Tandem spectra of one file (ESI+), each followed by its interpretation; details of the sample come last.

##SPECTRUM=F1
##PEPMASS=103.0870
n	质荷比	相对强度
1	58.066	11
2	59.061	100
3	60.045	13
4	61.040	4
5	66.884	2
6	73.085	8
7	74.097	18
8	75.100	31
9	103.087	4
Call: Ion C4H11N2O+, likely [M+H]+ of C4H10N2O; structure open. tR 722 s.
Candidates for C4H10N2O [M+H]+, with the chance of each: 2,5-dimethyl-1,3,4-oxadiazolidine, CC1NNC(C)O1 0.08 | 3,5-dimethyl-1,2,4-oxadiazolidine, CC1NOC(C)N1 0.03 | none of these 0.89
Peak formulas, by exact mass: m/z 103.087 C4H11N2O+ precursor | m/z 60.045 C2H6NO+ | m/z 59.061 C2H7N2+ | m/z 58.066 C3H8N+

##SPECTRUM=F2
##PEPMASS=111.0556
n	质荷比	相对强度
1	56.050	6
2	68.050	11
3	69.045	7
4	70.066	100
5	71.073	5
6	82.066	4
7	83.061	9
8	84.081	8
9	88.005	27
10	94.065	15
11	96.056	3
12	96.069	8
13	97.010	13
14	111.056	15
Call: Composition C5H7N2O+; not identified further. Possibly formed in the source. tR 700 s.

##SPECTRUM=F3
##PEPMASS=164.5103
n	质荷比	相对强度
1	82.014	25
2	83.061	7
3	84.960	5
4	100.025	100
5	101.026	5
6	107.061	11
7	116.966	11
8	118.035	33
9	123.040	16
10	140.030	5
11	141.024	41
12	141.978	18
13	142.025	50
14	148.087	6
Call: Not annotated. tR 250 s.

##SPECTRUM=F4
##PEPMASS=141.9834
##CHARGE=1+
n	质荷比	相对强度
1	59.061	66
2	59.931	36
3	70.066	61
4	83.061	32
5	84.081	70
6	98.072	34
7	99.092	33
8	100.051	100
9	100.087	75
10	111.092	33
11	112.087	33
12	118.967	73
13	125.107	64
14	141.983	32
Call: Unknown. tR 638 s.

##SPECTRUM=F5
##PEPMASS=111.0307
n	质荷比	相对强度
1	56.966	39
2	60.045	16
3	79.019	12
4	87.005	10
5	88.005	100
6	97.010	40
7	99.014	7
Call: Low-mass fragments fit 79.019 C5H3O+, 60.045 C2H6NO+. tR 745 s.

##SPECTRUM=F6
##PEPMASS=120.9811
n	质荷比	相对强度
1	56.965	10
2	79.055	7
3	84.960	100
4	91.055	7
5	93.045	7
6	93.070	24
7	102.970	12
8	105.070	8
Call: Likely inorganic or metal-containing ion. tR 22 s.

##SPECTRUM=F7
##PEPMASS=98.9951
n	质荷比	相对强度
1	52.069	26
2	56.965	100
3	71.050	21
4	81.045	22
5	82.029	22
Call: Unassigned. tR 406 s.

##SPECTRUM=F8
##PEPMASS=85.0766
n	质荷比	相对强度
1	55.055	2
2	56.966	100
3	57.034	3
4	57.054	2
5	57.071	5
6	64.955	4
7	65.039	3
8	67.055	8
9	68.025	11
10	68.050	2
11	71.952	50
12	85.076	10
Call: Ion formula probably C4H9N2+. The call may need more than this one scan. tR 32 s.

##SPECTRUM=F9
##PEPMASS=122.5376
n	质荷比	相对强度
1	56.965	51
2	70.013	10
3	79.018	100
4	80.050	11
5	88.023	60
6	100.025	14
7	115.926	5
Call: Unknown. tR 373 s.

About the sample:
Instrument: Q Exactive Plus
Sample: extract: methanol/dichloromethane/ethyl acetate/acetonitrile 1:1:1:1; method: C18 reverse phase, positive mode, Q Exactive Plus; state: CA; setting: city: Ladera Ranch; material: backyard soil
Data set: Universtiy of Oklahoma USA soils 2019
